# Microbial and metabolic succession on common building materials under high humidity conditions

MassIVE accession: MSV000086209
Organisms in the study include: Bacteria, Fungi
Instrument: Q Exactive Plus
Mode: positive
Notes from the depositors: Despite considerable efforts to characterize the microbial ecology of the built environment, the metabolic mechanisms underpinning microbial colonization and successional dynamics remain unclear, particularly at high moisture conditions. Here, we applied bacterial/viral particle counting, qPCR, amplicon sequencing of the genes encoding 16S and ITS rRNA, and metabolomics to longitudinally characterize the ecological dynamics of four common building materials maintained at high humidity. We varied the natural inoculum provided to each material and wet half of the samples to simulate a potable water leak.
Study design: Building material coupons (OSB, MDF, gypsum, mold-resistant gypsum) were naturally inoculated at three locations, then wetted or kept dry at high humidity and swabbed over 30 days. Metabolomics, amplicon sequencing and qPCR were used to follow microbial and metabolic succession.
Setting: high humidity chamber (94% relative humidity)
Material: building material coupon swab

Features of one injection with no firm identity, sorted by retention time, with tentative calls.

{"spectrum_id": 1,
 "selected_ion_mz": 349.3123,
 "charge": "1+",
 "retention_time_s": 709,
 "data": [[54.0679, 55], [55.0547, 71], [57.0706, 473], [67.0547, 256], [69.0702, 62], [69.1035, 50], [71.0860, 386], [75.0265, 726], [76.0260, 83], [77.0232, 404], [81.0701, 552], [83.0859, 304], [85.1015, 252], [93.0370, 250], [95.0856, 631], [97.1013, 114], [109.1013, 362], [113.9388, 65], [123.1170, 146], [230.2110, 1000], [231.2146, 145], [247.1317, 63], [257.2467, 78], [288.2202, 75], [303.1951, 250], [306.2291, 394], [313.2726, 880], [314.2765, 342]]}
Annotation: By mass alone: 123.1170 C9H15+, 109.1013 C8H13+, 97.1013 C7H13+, 95.0856 C7H11+, 85.1015 C6H13+, 83.0859 C6H11+, 81.0701 C6H9+, 77.0232 C2H5O3+, 71.0860 C5H11+, 69.0702 C5H9+, 67.0547 C5H7+, 57.0706 C4H9+, 55.0547 C4H7+.

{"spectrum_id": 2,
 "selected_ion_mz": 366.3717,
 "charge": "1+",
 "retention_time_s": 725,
 "data": [[55.0549, 332, "C4H7+"], [57.0706, 459, "C4H9+"], [67.0547, 302, "C5H7+"], [69.0704, 1000, "C5H9+"], [71.0859, 271, "C5H11+"], [81.0704, 867, "C6H9+"], [83.0858, 895, "C6H11+"], [85.1015, 257, "C6H13+"], [88.0762, 227, "C4H10NO+"], [93.0702, 217, "C7H9+"], [95.0856, 817, "C7H11+"], [97.0651, 302, "C6H9O+"], [97.1013, 994, "C7H13+"], [100.0759, 409, "C5H10NO+"], [107.0857, 287, "C8H11+"], [109.1013, 549, "C8H13+"], [111.0806, 292, "C7H11O+"], [111.1170, 411, "C8H15+"], [114.0913, 393, "C6H12NO+"], [121.1010, 570, "C9H13+"], [128.1071, 248, "C7H14NO+"], [135.1165, 717, "C10H15+"], [139.1119, 237, "C9H15O+"], [149.1318, 399, "C11H17+"], [163.1482, 272, "C12H19+"], [331.3318, 405], [349.3463, 271, "C24H45O+ (NH3 lost)"], [366.3717, 343, "precursor"]]}
Annotation: Ion C24H48NO+, likely [M+H]+ of C24H47NO; structure open. Likely class: Fatty Acyls. Estimated probability 0.92.

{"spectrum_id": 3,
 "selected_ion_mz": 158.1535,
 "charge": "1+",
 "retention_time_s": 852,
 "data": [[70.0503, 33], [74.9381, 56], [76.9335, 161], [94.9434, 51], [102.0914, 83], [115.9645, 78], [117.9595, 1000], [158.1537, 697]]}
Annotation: Ion formula probably C9H20NO+. Much of the strong signal is not assigned to this ion.

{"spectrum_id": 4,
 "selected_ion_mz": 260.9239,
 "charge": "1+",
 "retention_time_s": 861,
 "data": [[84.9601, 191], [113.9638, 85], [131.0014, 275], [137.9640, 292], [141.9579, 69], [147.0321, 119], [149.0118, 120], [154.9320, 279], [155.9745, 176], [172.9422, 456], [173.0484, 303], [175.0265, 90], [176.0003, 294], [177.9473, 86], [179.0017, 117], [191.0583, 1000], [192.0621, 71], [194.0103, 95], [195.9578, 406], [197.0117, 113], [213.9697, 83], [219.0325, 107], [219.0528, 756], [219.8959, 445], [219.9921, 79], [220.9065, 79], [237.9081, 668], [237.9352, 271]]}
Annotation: No annotation.

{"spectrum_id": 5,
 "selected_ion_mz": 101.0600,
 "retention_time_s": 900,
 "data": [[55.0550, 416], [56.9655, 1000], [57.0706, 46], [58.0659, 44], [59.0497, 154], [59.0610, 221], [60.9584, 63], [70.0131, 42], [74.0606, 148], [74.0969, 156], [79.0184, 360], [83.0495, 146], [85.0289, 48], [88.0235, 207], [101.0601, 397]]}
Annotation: Ion C5H9O2+, likely [M+H]+ of C5H8O2; structure open. Much of the strong signal is not assigned to this ion.
